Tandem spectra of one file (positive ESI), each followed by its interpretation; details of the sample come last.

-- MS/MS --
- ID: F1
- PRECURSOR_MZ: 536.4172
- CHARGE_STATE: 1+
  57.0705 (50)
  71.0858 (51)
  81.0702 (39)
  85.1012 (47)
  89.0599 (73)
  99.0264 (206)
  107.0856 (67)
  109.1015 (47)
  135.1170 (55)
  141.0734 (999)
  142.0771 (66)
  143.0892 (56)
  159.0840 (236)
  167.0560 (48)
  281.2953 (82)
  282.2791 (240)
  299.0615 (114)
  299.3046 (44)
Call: By mass alone: 135.1170 C10H15+, 107.0856 C8H11+, 89.0599 C4H9O2+, 71.0858 C5H11+, 57.0705 C4H9+. Formula candidates: C29H62NO3S2+ 0.16. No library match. tR 337 s.

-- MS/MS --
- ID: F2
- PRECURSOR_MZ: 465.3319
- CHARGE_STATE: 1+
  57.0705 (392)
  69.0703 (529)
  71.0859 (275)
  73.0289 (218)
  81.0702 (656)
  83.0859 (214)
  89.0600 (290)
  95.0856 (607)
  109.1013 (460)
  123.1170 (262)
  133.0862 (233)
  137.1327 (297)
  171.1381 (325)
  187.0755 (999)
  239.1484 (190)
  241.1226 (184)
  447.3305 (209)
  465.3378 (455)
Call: Ion formula probably C29H46NaO3+. Another ion of the same compound would help confirm this. tR 337 s.
Peak formulas, by exact mass: 57.0705 C4H9+ | 69.0703 C5H9+ | 71.0859 C5H11+ | 73.0289 C3H5O2+ | 81.0702 C6H9+ | 83.0859 C6H11+ | 95.0856 C7H11+ | 109.1013 C8H13+ | 123.1170 C9H15+ | 137.1327 C10H17+ | 171.1381 C10H19O2+ | 187.0755 C12H11O2+ | 241.1226 C16H17O2+ | 465.3378 C29H46NaO3+ precursor

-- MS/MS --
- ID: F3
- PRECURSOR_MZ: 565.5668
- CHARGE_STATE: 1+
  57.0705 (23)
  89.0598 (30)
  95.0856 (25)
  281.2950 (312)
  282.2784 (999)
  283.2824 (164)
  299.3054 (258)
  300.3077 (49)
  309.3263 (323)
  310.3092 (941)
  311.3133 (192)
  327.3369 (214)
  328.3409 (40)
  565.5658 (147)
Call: [M+H]+ of C36H72N2O2; probably N-[2-(hexadecanoylamino)ethyl]octadecanamide, CCCCCCCCCCCCCCCCCC(=O)NCCNC(=O)CCCCCCCCCCCCCCC or a near isomer. tR 337 s.
Peak formulas, by exact mass: 281.2950 C18H37N2+ | 282.2784 C18H36NO+ | 299.3054 C18H39N2O+ | 309.3263 C20H41N2+ | 310.3092 C20H40NO+ | 327.3369 C20H43N2O+ | 565.5658 C36H73N2O2+ precursor
Ranked candidates for C36H72N2O2 [M+H]+: 0.73 N-[2-(hexadecanoylamino)ethyl]octadecanamide, CCCCCCCCCCCCCCCCCC(=O)NCCNC(=O)CCCCCCCCCCCCCCC | 0.27 none of these

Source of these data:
Organism or sample type: Rattus norvegicus
MS platform: Q Exactive
Material: feces
Data set: ONR RatStudy
